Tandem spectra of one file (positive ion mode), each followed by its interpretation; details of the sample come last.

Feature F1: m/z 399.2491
83.0872(9)
89.0588(10) = C4H9O2+
97.1031(4)
98.9844(5) = H4O4P+
101.0959(29) = C6H13O+
125.0008(7) = C2H6O4P+
133.0832(5)
143.0095(16) = C2H8O5P+
145.1277(4)
151.0993(5)
162.1031(4)
177.1665(5)
199.0721(62) = C6H16O5P+
200.0780(7)
225.0847(5)
233.0668(5)
239.1826(4)
255.7301(4)
278.1701(5)
299.1621(91) = C12H28O6P+
300.1646(22)
301.1711(5)
318.1999(6)
319.2852(12) = C18H39O4+ (HPO3 lost)
321.1501(5)
334.2529(5)
335.1732(4)
369.1848(7)
370.1251(5)
376.7175(6)
383.2953(4)
383.3252(6)
397.2633(6)
397.3427(9)
397.3806(7)
399.2498(100) = C18H40O7P+ (precursor)
Result: Likely Tri(butoxyethyl)phosphate, CCCCOCCOP(=O)(OCCOCCCC)OCCOCCCC (C18H39O7P, [M+H]+). Likely class: Organic phosphoric acids and derivatives. RT 381 s.
Chance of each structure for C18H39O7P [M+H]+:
- Tri(butoxyethyl)phosphate, CCCCOCCOP(=O)(OCCOCCCC)OCCOCCCC 86%
- tris[2-(2-methylpropoxy)ethyl] phosphate, CC(C)COCCOP(=O)(OCCOCC(C)C)OCCOCC(C)C 3%
- none of these 11%

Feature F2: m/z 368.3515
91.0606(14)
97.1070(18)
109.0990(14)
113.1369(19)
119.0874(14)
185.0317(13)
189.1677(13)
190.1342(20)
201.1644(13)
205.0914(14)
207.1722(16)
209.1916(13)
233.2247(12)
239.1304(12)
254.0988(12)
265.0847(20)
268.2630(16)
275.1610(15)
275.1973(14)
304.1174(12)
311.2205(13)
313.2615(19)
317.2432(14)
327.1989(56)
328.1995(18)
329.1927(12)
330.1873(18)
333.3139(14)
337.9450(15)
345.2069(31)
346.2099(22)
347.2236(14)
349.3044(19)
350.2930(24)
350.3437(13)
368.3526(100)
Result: Precursor loses H2O + NH3 to 333.3139. RT 383 s.

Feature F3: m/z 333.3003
85.1023(11)
89.0602(26)
90.0628(3)
99.1171(9) = C7H15+
107.0701(7) = C4H11O3+
113.1326(10) = C8H17+
127.1477(7) = C9H19+
128.1531(3)
133.0862(15)
134.0891(4)
151.0971(100) = C6H15O4+
152.0999(6)
333.2988(46) = C19H41O4+ (precursor)
Result: [M+H]+ of C19H40O4; a weak lead is 2-[2-(2-tridecoxyethoxy)ethoxy]ethanol, CCCCCCCCCCCCCOCCOCCOCCO or something close to it. Likely class: Organooxygen compounds. RT 416 s.
Chance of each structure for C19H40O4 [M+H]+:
- 2-[2-(2-tridecoxyethoxy)ethoxy]ethanol, CCCCCCCCCCCCCOCCOCCOCCO 41%
- none of these 59%

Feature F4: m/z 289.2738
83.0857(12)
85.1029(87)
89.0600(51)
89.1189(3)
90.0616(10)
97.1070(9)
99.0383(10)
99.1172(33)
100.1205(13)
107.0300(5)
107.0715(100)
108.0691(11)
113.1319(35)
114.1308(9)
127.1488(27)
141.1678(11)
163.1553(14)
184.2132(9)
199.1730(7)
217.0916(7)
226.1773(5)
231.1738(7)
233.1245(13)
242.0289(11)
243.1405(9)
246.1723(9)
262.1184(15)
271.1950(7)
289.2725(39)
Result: Tentative composition C17H37O3+. RT 417 s.

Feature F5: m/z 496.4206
85.1057(3)
89.0598(11)
90.0654(4)
99.1175(5) = C7H15+
111.1194(3)
113.1285(5)
125.1372(3)
127.1482(4) = C9H19+
133.0868(22)
134.0877(3)
141.1603(5)
144.0830(4)
177.1130(8)
221.1389(4)
239.1488(6) = C10H23O6+
283.1737(14) = C12H27O7+
284.1786(4)
329.3095(3)
391.3411(3)
399.3240(5)
469.3441(3)
479.3936(100) = C26H55O7+ (NH3 lost)
480.3994(31)
481.4027(5)
494.4208(3)
496.4209(78) = C26H58NO7+ (precursor)
Result: [M+NH4]+ of C26H54O7; a weak lead is 3,6,9,12,15,18-Hexaoxadotriacontan-1-ol, CCCCCCCCCCCCCCOCCOCCOCCOCCOCCOCCO or something close to it. Likely class: Organooxygen compounds. RT 425 s.
Chance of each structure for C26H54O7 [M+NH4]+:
- 3,6,9,12,15,18-Hexaoxadotriacontan-1-ol, CCCCCCCCCCCCCCOCCOCCOCCOCCOCCOCCO 37%
- none of these 63%

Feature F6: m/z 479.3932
85.1016(11) = C6H13+
89.0600(28)
99.1176(8) = C7H15+
105.0789(8)
113.0459(8)
113.1329(17) = C8H17+
117.0912(8) = C6H13O2+
121.1048(7)
125.1394(10)
127.1457(18)
133.0863(51)
134.0873(11)
135.1090(7)
144.0758(9)
177.1119(38)
197.2260(11) = C14H29+
221.1424(14)
237.1700(8) = C11H25O5+
251.1033(8)
257.1596(7)
259.1666(8)
265.1663(26) = C12H25O6+
273.2614(13)
281.1856(7)
283.1768(83) = C12H27O7+
284.1799(18)
285.2807(8) = C18H37O2+
392.3416(8)
421.1981(15)
424.3538(8)
461.3237(31)
465.3766(40) = C25H53O7+ (CH2 lost)
469.3397(9)
471.8281(8)
475.8788(8)
479.3941(100) = C26H55O7+ (precursor)
Result: Tentative composition C26H55O7+. RT 427 s.
Chance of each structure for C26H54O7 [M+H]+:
- 3,6,9,12,15,18-Hexaoxadotriacontan-1-ol, CCCCCCCCCCCCCCOCCOCCOCCOCCOCCOCCO 37%
- none of these 63%

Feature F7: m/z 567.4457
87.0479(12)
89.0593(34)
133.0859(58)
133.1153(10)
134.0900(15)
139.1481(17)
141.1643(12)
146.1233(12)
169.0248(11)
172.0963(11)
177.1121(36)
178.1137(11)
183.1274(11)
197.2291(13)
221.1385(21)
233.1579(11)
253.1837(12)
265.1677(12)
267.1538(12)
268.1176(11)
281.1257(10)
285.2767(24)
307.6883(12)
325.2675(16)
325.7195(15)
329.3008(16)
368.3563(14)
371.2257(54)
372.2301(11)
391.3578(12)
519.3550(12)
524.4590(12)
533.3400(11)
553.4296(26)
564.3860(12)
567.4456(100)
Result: Tentative composition C30H63O9+. RT 429 s.

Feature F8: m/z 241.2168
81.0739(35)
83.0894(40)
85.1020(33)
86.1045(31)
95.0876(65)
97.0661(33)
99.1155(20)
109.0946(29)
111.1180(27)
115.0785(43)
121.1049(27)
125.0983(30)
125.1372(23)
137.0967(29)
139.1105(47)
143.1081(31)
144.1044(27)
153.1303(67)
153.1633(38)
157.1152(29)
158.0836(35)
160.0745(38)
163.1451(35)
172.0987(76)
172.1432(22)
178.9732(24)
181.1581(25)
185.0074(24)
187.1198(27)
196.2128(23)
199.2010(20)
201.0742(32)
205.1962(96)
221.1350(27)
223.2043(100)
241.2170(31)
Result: Ion formula C15H29O2+; adduct and structure open. Much of the strong signal is not assigned to this ion. RT 429 s.

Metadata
Organism: Homo sapiens
Acquired on: maXis
Preparation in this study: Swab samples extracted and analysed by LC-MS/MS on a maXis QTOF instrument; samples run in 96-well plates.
Study design: Untargeted MS/MS of swabs from human skin (hand) and from surfaces in their homes (walls and floors of living room, bedroom, kitchen, bathroom) in Amazon cities. The design allows comparing body skin with house surfaces and surfaces between rooms and cities.
Material: skin of right hand
Data set: Amazon skin and environmental samples
